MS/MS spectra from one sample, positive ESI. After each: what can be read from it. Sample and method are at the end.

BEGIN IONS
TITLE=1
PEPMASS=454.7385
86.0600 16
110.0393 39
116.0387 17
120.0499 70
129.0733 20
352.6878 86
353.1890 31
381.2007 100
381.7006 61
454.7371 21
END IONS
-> Fragments with one fitting formula: 86.0600 C4H8NO+. Formula: undetermined. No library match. Observed at 289 s.

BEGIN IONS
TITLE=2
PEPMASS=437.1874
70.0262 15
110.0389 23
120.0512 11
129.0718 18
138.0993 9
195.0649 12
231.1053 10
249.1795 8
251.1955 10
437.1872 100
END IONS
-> Formula: undetermined. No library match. Observed at 275 s.

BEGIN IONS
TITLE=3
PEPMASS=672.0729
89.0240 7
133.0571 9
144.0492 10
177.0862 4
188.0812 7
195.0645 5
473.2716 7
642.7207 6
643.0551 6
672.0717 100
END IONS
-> Fragments with one fitting formula: 89.0240 C3H5O3+. Formula: undetermined. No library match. Observed at 314 s.

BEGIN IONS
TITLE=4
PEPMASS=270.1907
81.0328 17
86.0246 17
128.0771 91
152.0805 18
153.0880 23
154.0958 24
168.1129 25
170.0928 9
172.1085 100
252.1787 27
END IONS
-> Precursor loses H2O to 252.1787. Fragments with one fitting formula: 168.1129 C8H14N3O+. Formula: undetermined. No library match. Observed at 246 s.

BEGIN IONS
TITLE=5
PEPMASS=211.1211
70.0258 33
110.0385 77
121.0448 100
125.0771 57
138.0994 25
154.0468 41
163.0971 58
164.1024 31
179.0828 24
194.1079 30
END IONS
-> Formula: undetermined. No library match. Observed at 259 s.

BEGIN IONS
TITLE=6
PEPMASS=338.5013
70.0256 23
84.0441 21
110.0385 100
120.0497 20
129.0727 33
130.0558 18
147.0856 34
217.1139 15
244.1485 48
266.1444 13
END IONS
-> Fragments with one fitting formula: 84.0441 C4H6NO+. Commonly read as 84.0441 (glutamate or glutamine fragment), though other structures fit. Formula: undetermined. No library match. Observed at 268 s.

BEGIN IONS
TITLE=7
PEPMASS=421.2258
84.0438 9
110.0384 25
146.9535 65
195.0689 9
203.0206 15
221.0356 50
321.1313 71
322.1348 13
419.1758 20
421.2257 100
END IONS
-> Fragments with one fitting formula: 84.0438 C4H6NO+. Formula: undetermined. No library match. Observed at 313 s.

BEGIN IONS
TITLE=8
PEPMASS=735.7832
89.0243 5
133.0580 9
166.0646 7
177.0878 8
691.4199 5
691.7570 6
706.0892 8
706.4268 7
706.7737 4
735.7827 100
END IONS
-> Formula: undetermined. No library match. Observed at 322 s.

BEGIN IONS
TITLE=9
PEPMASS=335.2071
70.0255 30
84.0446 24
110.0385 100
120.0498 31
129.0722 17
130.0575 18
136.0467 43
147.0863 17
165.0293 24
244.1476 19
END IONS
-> Fragments with one fitting formula: 84.0446 C4H6NO+. Commonly read as 84.0446 (glutamate or glutamine fragment), though other structures fit. Formula: undetermined. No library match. Observed at 263 s.

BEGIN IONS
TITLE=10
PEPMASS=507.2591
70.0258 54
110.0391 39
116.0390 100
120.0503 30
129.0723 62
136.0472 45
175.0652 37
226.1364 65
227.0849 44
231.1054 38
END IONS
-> Formula: undetermined. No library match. Observed at 247 s.

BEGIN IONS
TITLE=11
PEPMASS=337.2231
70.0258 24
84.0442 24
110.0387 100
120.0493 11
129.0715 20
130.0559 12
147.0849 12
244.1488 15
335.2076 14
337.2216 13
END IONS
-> Fragments with one fitting formula: 84.0442 C4H6NO+. Commonly read as 84.0442 (glutamate or glutamine fragment), though other structures fit. Formula: undetermined. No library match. Observed at 274 s.

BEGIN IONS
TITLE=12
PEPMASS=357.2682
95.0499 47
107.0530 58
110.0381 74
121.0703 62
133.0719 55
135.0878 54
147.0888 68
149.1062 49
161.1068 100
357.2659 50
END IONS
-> Fragments with one fitting formula: 95.0499 C6H7O+. Formula: undetermined. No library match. Observed at 257 s.

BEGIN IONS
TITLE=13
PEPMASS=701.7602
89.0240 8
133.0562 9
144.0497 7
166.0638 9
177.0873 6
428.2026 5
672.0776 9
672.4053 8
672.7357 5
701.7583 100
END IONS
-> Fragments with one fitting formula: 89.0240 C3H5O3+. Formula: undetermined. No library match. Observed at 313 s.

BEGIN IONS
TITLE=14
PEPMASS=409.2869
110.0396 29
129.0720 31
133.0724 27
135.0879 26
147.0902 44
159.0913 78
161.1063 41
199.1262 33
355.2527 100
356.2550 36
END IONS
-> Fragments with one fitting formula: 159.0913 C10H11N2+. Commonly read as 159.0913 (tryptophan immonium), though other structures fit. Formula: undetermined. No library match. Observed at 246 s.

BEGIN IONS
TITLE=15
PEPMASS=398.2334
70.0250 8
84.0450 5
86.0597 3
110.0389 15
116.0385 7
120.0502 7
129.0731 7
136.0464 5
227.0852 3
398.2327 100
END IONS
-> Tentative composition C24H32NO4+. A better scan would help confirm this. Observed at 269 s.

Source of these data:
Source: Paenibacillus
Acquired on: impact HD
Medium: BHI
Treatment: coffee extract
Material: bacterial culture extract
Time: 48 h
Title: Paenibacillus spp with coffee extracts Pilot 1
